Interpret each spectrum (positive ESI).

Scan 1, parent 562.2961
strong (>30%): 70.0644 [C4H8N+] 86.0956 [C5H12N+] 157.1325 [C8H17N2O+] 155.0805 [C7H11N2O2+] 269.1233 [C11H17N4O4+] 110.0703 [C5H8N3+]
medium (5-30%): 129.1013 [C6H13N2O+] 120.0799 [C8H10N+] 147.1118 [C6H15N2O2+] 294.1800 [C15H24N3O3+] 270.1277 389.1971 84.0800 [C5H10N+] 87.0544 [C3H7N2O+] 185.1274 [C9H17N2O2+] 270.1047 [C9H14N6O4+•] 130.0853 [C6H12NO2+] 295.1825
Annotation?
Ion C26H40N7O7+, likely [M+H]+ of C26H39N7O7; structure open. A better scan would help confirm this. Confidence 0.93. Elutes at 12.0 min.
Possible structures for C26H39N7O7 [M+H]+ (probability): NCCCCC(NC(=O)C(Cc1ccccc1)NC(=O)C(CC(N)=O)NC(=O)CNC(=O)C1CCCN1)C(=O)O (in silico) 0.19; none of these 0.81

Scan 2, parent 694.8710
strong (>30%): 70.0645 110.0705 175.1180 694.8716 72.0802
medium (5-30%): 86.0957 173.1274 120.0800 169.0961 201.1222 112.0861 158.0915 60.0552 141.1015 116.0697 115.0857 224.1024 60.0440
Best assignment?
By mass alone: 173.1274 C8H17N2O2+, 169.0961 C8H13N2O2+, 158.0915 C6H12N3O2+, 141.1015 C7H13N2O+, 120.0800 C8H10N+, 116.0697 C5H10NO2+, 115.0857 C5H11N2O+, 112.0861 C5H10N3+, 110.0705 C5H8N3+, 86.0957 C5H12N+, 72.0802 C4H10N+, 70.0645 C4H8N+, 60.0440 C2H6NO+. Commonly read as 120.0800 (phenylalanine immonium), 110.0705 (histidine immonium), 86.0957 (leucine or isoleucine immonium), though other structures fit. Elutes at 12.0 min.

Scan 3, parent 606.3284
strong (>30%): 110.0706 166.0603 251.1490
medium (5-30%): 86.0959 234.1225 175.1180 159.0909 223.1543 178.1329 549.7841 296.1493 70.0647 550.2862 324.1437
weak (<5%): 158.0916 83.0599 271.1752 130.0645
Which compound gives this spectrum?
By mass alone: 159.0909 C10H11N2+, 110.0706 C5H8N3+, 86.0959 C5H12N+, 70.0647 C4H8N+. Commonly read as 159.0909 (tryptophan immonium), 110.0706 (histidine immonium), 86.0959 (leucine or isoleucine immonium), though other structures fit. Elutes at 11.9 min.

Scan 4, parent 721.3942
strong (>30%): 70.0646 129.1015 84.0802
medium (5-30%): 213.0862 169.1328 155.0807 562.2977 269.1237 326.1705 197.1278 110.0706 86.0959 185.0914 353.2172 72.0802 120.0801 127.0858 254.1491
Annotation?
By mass alone: 169.1328 C9H17N2O+, 155.0807 C7H11N2O2+, 129.1015 C6H13N2O+, 127.0858 C6H11N2O+, 120.0801 C8H10N+, 110.0706 C5H8N3+, 86.0959 C5H12N+, 84.0802 C5H10N+, 72.0802 C4H10N+, 70.0646 C4H8N+. Commonly read as 84.0802 (lysine or pipecolate immonium), 70.0646 (proline immonium), though other structures fit. Elutes at 12.0 min.

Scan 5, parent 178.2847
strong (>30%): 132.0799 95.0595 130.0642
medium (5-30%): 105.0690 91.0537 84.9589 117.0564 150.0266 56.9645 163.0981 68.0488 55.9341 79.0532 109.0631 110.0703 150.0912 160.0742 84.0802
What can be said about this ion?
No annotation. Elutes at 12.0 min.

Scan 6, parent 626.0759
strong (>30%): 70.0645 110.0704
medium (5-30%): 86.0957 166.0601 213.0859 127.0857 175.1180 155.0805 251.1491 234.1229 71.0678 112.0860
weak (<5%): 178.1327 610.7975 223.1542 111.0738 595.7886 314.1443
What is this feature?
By mass alone: 155.0805 C7H11N2O2+, 127.0857 C6H11N2O+, 112.0860 C5H10N3+, 110.0704 C5H8N3+, 86.0957 C5H12N+, 70.0645 C4H8N+. Commonly read as 110.0704 (histidine immonium), 86.0957 (leucine or isoleucine immonium), 70.0645 (proline immonium), though other structures fit. Elutes at 12.0 min.

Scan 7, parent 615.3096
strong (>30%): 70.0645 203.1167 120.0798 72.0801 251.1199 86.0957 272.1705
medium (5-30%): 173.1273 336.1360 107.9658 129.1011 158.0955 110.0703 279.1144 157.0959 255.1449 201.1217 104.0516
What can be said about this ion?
By mass alone: 173.1273 C8H17N2O2+, 158.0955 C11H12N+, 157.0959 C7H13N2O2+, 129.1011 C6H13N2O+, 120.0798 C8H10N+, 110.0703 C5H8N3+, 86.0957 C5H12N+, 72.0801 C4H10N+, 70.0645 C4H8N+. Commonly read as 120.0798 (phenylalanine immonium), 110.0703 (histidine immonium), 86.0957 (leucine or isoleucine immonium), though other structures fit. Elutes at 11.8 min.

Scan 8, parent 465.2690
strong (>30%): 120.0800 [C8H10N+]
medium (5-30%): 207.1122 [C11H15N2O2+] 72.0801 [C4H10N+] 279.1687 [C15H23N2O3+] 70.0645 [C4H8N+] 86.0958 [C5H12N+] 235.1065 [C12H15N2O3+] 129.1014 [C6H13N2O+] 172.0711 [C6H10N3O3+] 107.9660 164.9190
weak (<5%): 294.1785 [C15H24N3O3+] 147.1127 [C6H15N2O2+] 190.2130 342.3092
What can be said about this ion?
Ion C23H37N4O6+, likely [M+H]+ of C23H36N4O6; structure open. Confidence 0.71. Elutes at 11.9 min.

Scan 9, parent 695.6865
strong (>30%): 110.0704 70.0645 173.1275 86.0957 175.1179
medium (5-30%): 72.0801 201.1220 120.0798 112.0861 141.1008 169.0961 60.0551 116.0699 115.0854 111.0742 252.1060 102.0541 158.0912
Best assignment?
By mass alone: 173.1275 C8H17N2O2+, 169.0961 C8H13N2O2+, 158.0912 C6H12N3O2+, 141.1008 C7H13N2O+, 120.0798 C8H10N+, 116.0699 C5H10NO2+, 115.0854 C5H11N2O+, 112.0861 C5H10N3+, 110.0704 C5H8N3+, 102.0541 C4H8NO2+, 86.0957 C5H12N+, 72.0801 C4H10N+, 70.0645 C4H8N+. Commonly read as 110.0704 (histidine immonium), 86.0957 (leucine or isoleucine immonium), 70.0645 (proline immonium), though other structures fit. Elutes at 12.0 min.

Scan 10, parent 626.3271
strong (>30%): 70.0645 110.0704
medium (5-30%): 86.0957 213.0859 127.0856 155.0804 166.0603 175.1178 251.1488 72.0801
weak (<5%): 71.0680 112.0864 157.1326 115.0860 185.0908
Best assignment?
By mass alone: 155.0804 C7H11N2O2+, 127.0856 C6H11N2O+, 110.0704 C5H8N3+, 86.0957 C5H12N+, 72.0801 C4H10N+, 70.0645 C4H8N+. Commonly read as 110.0704 (histidine immonium), 86.0957 (leucine or isoleucine immonium), 70.0645 (proline immonium), though other structures fit. Elutes at 12.0 min.

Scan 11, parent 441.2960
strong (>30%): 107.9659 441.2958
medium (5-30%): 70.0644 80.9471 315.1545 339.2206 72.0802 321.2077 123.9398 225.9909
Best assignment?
By mass alone: 72.0802 C4H10N+, 70.0644 C4H8N+. Elutes at 11.8 min.

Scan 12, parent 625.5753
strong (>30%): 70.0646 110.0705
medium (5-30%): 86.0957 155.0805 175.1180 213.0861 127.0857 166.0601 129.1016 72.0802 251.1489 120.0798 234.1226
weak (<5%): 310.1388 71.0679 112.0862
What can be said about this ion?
By mass alone: 155.0805 C7H11N2O2+, 129.1016 C6H13N2O+, 127.0857 C6H11N2O+, 120.0798 C8H10N+, 110.0705 C5H8N3+, 86.0957 C5H12N+, 72.0802 C4H10N+, 70.0646 C4H8N+. Commonly read as 110.0705 (histidine immonium), 86.0957 (leucine or isoleucine immonium), 70.0646 (proline immonium), though other structures fit. Elutes at 12.0 min.

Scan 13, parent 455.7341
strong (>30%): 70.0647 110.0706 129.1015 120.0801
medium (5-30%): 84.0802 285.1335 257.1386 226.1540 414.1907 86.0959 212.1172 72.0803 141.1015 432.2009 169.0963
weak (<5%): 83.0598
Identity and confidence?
By mass alone: 169.0963 C8H13N2O2+, 141.1015 C7H13N2O+, 129.1015 C6H13N2O+, 120.0801 C8H10N+, 110.0706 C5H8N3+, 86.0959 C5H12N+, 84.0802 C5H10N+, 72.0803 C4H10N+, 70.0647 C4H8N+. Commonly read as 120.0801 (phenylalanine immonium), 110.0706 (histidine immonium), 84.0802 (lysine or pipecolate immonium), though other structures fit. Elutes at 12.0 min.

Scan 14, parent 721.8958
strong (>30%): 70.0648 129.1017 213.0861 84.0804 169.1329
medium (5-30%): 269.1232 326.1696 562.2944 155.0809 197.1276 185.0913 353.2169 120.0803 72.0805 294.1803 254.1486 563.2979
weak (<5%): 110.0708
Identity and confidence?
By mass alone: 169.1329 C9H17N2O+, 155.0809 C7H11N2O2+, 129.1017 C6H13N2O+, 120.0803 C8H10N+, 84.0804 C5H10N+, 72.0805 C4H10N+, 70.0648 C4H8N+. Commonly read as 84.0804 (lysine or pipecolate immonium), 70.0648 (proline immonium), though other structures fit. Elutes at 12.0 min.

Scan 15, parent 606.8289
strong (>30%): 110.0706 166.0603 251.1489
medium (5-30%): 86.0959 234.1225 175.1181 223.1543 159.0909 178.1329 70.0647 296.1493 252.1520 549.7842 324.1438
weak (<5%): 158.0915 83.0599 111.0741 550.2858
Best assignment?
By mass alone: 159.0909 C10H11N2+, 110.0706 C5H8N3+, 86.0959 C5H12N+, 70.0647 C4H8N+. Commonly read as 110.0706 (histidine immonium), 86.0959 (leucine or isoleucine immonium), though other structures fit. Elutes at 11.9 min.

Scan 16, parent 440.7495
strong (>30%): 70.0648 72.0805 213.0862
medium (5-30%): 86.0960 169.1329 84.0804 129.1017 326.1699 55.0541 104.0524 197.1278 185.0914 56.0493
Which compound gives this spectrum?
By mass alone: 129.1017 C6H13N2O+, 86.0960 C5H12N+, 84.0804 C5H10N+, 72.0805 C4H10N+, 70.0648 C4H8N+, 56.0493 C3H6N+, 55.0541 C4H7+. Commonly read as 86.0960 (leucine or isoleucine immonium), 84.0804 (lysine or pipecolate immonium), 70.0648 (proline immonium), though other structures fit. Elutes at 12.0 min.

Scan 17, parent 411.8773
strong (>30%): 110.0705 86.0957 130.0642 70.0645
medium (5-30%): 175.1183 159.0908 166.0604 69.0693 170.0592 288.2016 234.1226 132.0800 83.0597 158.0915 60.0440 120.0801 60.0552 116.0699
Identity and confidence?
By mass alone: 159.0908 C10H11N2+, 158.0915 C6H12N3O2+, 132.0800 C9H10N+, 130.0642 C9H8N+, 120.0801 C8H10N+, 116.0699 C5H10NO2+, 110.0705 C5H8N3+, 86.0957 C5H12N+, 83.0597 C4H7N2+, 70.0645 C4H8N+, 69.0693 C5H9+, 60.0440 C2H6NO+. Commonly read as 159.0908 (tryptophan immonium), 130.0642 (indole methylene), 110.0705 (histidine immonium), though other structures fit. Elutes at 12.0 min.

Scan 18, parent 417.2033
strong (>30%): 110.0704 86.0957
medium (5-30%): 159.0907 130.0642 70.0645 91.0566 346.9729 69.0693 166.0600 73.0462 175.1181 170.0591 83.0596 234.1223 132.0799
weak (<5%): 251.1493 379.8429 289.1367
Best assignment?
By mass alone: 159.0907 C10H11N2+, 132.0799 C9H10N+, 130.0642 C9H8N+, 110.0704 C5H8N3+, 86.0957 C5H12N+, 83.0596 C4H7N2+, 70.0645 C4H8N+, 69.0693 C5H9+. Commonly read as 159.0907 (tryptophan immonium), 130.0642 (indole methylene), 110.0704 (histidine immonium), though other structures fit. Elutes at 11.9 min.

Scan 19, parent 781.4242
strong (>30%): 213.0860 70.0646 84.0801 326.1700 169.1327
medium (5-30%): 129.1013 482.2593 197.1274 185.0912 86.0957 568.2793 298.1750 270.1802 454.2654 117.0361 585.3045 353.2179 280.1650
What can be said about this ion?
By mass alone: 169.1327 C9H17N2O+, 129.1013 C6H13N2O+, 86.0957 C5H12N+, 84.0801 C5H10N+, 70.0646 C4H8N+. Commonly read as 84.0801 (lysine or pipecolate immonium), 70.0646 (proline immonium), though other structures fit. Elutes at 12.0 min.

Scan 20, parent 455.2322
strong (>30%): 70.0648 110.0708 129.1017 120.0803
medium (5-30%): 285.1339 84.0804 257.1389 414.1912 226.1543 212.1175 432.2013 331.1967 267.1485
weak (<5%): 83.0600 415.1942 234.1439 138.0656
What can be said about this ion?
By mass alone: 129.1017 C6H13N2O+, 120.0803 C8H10N+, 110.0708 C5H8N3+, 84.0804 C5H10N+, 70.0648 C4H8N+. Commonly read as 120.0803 (phenylalanine immonium), 110.0708 (histidine immonium), 84.0804 (lysine or pipecolate immonium), though other structures fit. Elutes at 12.0 min.

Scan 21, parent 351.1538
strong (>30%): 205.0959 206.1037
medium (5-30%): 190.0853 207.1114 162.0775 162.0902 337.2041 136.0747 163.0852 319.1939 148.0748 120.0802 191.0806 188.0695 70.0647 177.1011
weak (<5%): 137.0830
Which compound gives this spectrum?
Tentative formulas, best first: C17H23N2O6+ (score 0.74, explains 91%). If right, neutral C17H22N2O6, [M+H]+. If C17H23N2O6+: assigned ions: 207.1114 C11H15N2O2+, 205.0959 C11H13N2O2+, 191.0806 C10H11N2O2+, 190.0853 C11H12NO2+, 188.0695 C11H10NO2+, 177.1011 C10H13N2O+, 163.0852 C9H11N2O+, 162.0902 C10H12NO+, 148.0748 C9H10NO+, 136.0747 C8H10NO+, 120.0802 C8H10N+, 70.0647 C4H8N+. Mass differences fit C6H10O4 to 205.0959. Elutes at 11.9 min.

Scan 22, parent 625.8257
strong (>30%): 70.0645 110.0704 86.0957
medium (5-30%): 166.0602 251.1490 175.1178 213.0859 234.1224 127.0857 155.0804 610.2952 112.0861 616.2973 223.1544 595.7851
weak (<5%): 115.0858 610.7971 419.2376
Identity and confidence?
By mass alone: 155.0804 C7H11N2O2+, 127.0857 C6H11N2O+, 112.0861 C5H10N3+, 110.0704 C5H8N3+, 86.0957 C5H12N+, 70.0645 C4H8N+. Commonly read as 110.0704 (histidine immonium), 86.0957 (leucine or isoleucine immonium), 70.0645 (proline immonium), though other structures fit. Elutes at 12.0 min.

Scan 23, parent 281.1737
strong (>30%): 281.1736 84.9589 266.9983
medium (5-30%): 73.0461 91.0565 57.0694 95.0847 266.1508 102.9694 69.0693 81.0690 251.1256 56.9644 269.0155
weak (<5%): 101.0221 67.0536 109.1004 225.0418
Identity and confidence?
Tentative composition C16H25O4+. Some main peaks are unassigned, so the spectrum may be mixed. Elutes at 11.8 min.

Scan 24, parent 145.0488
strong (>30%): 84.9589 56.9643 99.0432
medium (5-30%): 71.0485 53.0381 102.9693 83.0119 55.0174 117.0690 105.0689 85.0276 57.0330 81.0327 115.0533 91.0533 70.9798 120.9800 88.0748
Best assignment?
Composition C6H9O4+; not identified further. Some main peaks are unassigned, so the spectrum may be mixed. Elutes at 11.8 min.

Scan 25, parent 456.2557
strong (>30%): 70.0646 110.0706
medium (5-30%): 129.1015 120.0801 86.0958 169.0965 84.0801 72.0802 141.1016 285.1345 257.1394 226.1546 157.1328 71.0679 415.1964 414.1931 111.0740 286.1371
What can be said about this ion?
By mass alone: 157.1328 C8H17N2O+, 141.1016 C7H13N2O+, 129.1015 C6H13N2O+, 120.0801 C8H10N+, 110.0706 C5H8N3+, 86.0958 C5H12N+, 84.0801 C5H10N+, 72.0802 C4H10N+, 70.0646 C4H8N+. Commonly read as 120.0801 (phenylalanine immonium), 110.0706 (histidine immonium), 86.0958 (leucine or isoleucine immonium), though other structures fit. Elutes at 12.0 min.

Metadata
Source: Homo sapiens
Mass spectrometer: Orbitrap Fusion Lumos
Material: plasma (NIST RM 8231 suite)
Extract: cold ethanol protein precipitation
Method: C18 HSS T3, positive mode
Group: suite 3 material B
Data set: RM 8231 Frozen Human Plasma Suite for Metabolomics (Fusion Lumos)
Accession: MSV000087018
